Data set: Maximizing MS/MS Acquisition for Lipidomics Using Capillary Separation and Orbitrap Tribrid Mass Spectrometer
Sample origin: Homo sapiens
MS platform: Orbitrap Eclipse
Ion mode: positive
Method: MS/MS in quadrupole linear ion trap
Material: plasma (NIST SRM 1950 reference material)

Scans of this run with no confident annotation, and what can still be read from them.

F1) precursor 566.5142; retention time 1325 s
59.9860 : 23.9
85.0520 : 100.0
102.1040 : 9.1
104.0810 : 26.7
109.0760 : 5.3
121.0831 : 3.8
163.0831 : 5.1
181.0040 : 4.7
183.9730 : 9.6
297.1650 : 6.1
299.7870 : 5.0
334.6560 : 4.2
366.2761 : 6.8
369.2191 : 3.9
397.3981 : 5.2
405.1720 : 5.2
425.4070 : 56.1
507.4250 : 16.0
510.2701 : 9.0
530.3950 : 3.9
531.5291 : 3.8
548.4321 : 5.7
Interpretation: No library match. No formula scored well.

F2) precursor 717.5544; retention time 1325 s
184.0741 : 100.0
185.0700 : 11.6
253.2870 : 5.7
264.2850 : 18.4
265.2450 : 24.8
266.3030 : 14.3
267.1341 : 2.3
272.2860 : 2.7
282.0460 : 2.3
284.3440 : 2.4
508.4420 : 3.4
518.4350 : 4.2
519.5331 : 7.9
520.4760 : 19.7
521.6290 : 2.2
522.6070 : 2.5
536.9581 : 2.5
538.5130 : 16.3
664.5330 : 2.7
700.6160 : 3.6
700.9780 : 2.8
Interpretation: Ion formula probably C39H78N2O7P+.

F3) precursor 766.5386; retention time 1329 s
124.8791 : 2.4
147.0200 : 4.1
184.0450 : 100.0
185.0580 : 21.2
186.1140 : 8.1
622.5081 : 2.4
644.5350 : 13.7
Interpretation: Ion formula probably C43H77NO8P+.

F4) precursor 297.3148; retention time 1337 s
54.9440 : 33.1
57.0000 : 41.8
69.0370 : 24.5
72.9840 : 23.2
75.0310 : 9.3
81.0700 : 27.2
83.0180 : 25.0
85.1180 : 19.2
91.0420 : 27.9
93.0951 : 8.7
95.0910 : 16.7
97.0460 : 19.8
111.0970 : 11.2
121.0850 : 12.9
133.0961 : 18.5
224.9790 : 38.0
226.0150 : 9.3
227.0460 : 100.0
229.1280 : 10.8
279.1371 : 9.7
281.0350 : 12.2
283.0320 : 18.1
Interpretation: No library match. No formula scored well.

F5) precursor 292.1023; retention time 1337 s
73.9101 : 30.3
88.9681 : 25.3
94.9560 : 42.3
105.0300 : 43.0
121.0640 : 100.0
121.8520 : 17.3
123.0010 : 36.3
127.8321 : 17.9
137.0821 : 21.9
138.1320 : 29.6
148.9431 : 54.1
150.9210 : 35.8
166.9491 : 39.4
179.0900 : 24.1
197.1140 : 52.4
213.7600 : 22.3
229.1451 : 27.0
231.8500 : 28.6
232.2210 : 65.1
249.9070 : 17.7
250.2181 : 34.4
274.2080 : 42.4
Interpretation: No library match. No formula scored well.

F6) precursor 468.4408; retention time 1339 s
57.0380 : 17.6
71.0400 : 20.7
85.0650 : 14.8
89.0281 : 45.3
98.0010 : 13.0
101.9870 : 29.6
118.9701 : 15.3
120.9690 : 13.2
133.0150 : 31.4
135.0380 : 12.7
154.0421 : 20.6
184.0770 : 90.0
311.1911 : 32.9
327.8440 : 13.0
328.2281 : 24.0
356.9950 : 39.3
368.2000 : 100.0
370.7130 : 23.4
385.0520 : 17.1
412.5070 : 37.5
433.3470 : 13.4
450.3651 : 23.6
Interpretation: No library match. No formula scored well.

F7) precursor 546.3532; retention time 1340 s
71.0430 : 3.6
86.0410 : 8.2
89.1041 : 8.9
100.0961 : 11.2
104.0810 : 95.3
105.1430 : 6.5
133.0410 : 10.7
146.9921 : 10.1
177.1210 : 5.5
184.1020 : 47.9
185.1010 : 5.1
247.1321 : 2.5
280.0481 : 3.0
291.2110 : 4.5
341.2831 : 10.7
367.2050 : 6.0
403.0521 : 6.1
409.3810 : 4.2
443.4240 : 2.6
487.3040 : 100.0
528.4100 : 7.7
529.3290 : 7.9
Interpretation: Composition C26H54NNaO7P+; not identified further. This ion alone may not settle the call.

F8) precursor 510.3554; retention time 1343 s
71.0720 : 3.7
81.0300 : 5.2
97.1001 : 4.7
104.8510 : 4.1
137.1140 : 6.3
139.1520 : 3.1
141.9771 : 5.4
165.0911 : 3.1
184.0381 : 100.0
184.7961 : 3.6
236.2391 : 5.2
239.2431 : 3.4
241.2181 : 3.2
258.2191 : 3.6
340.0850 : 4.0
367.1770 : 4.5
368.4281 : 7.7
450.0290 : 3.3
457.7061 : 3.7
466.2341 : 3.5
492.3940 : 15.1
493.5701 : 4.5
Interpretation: Ion formula probably C25H53NO7P+.

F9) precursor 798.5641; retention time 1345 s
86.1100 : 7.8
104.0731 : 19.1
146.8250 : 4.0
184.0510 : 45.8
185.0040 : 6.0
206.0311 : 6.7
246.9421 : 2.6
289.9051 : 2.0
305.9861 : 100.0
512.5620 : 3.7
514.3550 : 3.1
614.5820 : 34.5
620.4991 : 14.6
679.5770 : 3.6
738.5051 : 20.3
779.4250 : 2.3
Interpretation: Ion formula probably C44H81NO9P+. This ion alone may not settle the call.

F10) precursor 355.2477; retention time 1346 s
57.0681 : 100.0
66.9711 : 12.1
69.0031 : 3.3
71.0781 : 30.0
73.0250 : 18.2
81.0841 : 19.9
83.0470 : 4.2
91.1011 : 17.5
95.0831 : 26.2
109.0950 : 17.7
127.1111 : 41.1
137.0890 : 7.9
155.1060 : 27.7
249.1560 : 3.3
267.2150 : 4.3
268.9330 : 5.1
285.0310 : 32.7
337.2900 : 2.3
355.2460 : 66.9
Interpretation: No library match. No formula scored well.

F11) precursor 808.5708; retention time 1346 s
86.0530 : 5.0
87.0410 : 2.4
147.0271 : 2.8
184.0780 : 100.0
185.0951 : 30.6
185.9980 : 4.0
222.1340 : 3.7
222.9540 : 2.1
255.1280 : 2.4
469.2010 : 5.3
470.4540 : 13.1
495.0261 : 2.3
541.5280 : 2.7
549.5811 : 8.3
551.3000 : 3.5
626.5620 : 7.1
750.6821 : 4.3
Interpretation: Likely formula C42H82NO11P ([M+H]+, ion C42H83NO11P+). Some main peaks are unassigned, so the spectrum may be mixed.

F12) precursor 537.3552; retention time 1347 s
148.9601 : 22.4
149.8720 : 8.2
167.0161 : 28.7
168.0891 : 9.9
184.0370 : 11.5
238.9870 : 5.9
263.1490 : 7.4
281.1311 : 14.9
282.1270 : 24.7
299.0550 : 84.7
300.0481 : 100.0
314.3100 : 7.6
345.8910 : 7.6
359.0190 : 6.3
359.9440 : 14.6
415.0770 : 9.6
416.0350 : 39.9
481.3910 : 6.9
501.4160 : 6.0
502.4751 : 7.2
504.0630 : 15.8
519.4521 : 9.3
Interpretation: Ion formula probably C29H54KO6+. This ion alone may not settle the call. Some main peaks are unassigned, so the spectrum may be mixed.

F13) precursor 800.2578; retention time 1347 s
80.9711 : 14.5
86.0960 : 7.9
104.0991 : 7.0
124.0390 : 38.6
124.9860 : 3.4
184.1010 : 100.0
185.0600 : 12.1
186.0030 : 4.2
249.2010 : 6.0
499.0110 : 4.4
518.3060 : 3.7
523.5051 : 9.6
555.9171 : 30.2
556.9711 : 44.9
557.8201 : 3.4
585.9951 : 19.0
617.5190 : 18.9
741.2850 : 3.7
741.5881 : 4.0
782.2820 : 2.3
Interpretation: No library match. No formula scored well.

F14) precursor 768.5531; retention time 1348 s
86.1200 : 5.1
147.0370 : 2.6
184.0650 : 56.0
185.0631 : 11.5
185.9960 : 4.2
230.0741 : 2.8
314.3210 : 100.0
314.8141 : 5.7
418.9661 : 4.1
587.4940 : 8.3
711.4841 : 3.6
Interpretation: Ion formula probably C43H79NO8P+.

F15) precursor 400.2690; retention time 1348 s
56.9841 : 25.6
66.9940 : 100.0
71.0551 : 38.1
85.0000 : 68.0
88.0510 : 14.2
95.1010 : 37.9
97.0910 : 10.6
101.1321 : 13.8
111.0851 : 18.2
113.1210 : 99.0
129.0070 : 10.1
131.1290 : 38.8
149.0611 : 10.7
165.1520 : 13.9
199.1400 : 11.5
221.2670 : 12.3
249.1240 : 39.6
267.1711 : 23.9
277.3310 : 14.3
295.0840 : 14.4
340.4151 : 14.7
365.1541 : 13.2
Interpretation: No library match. No formula scored well.

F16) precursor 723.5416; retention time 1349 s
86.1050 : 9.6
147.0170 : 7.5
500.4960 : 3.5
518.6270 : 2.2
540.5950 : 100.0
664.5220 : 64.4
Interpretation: Composition C39H77N2NaO6P+; not identified further. A better scan would help confirm this.

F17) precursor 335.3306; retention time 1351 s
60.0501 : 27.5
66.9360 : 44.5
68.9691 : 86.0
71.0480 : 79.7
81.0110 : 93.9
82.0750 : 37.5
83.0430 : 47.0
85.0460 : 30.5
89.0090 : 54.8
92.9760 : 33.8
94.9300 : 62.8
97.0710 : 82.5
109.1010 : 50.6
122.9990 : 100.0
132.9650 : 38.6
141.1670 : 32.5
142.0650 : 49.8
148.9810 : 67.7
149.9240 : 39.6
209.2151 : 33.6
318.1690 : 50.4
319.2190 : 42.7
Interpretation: Ion formula probably C23H43O+. A better scan would help confirm this. Some main peaks are unassigned, so the spectrum may be mixed.

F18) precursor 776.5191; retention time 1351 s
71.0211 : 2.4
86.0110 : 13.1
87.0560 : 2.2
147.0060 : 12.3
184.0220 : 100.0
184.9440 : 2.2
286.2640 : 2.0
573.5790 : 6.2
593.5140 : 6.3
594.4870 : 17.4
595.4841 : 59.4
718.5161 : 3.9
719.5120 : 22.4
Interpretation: Likely the lipid PC 34:4 (C42H76NO8P, [M+Na]+). A better scan would help confirm this.

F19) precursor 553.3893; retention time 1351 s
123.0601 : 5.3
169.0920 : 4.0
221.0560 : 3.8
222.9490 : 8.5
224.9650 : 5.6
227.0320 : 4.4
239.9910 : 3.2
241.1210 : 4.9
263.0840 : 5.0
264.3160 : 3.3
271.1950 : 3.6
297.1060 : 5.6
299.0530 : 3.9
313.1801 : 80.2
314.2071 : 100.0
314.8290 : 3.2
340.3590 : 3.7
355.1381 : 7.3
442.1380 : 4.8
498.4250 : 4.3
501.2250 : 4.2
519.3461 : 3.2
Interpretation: Ion formula probably C35H53O5+.

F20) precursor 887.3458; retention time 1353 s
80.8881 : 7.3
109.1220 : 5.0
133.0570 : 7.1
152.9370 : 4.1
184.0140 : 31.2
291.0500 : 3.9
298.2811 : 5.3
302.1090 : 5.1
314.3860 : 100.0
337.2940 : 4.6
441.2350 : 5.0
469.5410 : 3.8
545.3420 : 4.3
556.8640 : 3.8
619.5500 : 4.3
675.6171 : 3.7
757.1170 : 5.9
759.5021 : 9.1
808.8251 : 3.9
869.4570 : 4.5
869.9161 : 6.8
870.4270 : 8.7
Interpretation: Ion formula probably C46H56NaO16+. Some main peaks are unassigned, so the spectrum may be mixed.

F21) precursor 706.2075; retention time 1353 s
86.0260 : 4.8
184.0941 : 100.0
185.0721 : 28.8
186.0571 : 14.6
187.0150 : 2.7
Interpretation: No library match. Tentative formulas, best first: C27H42NNaO17P+ 0.14.

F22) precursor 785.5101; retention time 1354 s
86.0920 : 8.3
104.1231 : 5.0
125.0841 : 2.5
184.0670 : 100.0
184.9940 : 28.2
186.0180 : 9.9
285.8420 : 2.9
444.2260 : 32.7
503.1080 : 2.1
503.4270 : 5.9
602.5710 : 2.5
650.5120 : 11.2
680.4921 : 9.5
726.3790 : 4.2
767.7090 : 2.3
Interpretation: Ion formula probably C44H75NaO8P+. This ion alone may not settle the call. Some main peaks are unassigned, so the spectrum may be mixed.
